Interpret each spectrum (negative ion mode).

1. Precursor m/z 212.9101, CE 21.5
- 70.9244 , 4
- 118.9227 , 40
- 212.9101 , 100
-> Reads as inorganic or metal-containing ion. (p = 0.80). Retention 39.9 min.

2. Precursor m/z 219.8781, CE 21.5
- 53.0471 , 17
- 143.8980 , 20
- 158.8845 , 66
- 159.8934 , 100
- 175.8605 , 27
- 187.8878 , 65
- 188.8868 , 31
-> Reads as inorganic or metal-containing ion. (p = 0.80). Retention 39.9 min.

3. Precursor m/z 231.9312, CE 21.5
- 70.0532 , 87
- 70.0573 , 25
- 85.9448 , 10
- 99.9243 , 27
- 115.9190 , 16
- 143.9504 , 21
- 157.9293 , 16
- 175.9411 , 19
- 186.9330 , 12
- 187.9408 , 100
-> Reads as inorganic or metal-containing ion. (p = 0.80). Retention 39.9 min.

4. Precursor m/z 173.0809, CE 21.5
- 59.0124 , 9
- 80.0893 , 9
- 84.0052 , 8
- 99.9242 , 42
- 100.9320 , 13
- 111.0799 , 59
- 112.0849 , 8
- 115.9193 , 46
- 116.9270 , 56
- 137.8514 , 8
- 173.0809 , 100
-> Reads as inorganic or metal-containing ion. (p = 0.80). Retention 39.9 min.

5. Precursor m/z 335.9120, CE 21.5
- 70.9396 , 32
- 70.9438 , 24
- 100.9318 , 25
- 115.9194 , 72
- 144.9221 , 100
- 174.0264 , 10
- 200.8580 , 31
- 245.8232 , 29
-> Reads as inorganic or metal-containing ion. (p = 0.80). Retention 39.9 min.

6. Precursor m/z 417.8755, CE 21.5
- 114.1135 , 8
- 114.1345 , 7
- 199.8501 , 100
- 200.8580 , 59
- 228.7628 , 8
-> Reads as inorganic or metal-containing ion. (p = 0.65). Retention 39.9 min.

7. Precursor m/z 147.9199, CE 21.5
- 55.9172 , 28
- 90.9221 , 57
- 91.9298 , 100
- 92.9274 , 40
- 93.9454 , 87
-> Reads as inorganic or metal-containing ion. (p = 0.80). Retention 39.9 min.

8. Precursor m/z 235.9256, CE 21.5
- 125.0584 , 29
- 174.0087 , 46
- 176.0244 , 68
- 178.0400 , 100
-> Reads as inorganic or metal-containing ion. A better scan would help confirm this. (p = 0.78). Retention 39.9 min.

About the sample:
Source: Solanum lycopersicum
Instrument: Thermo Q Exactive Plus Orbitrap
Run details: extract: isopropanol/chloroform/methanol lipid extraction; treatment: control (no waterlogging); method: C30 reversed phase, negative mode; strain: Moneymaker; material: roots; chromatography: Reversed phase; Thermo Accucore C30 (150 x 2.1mm,2.6um)
Data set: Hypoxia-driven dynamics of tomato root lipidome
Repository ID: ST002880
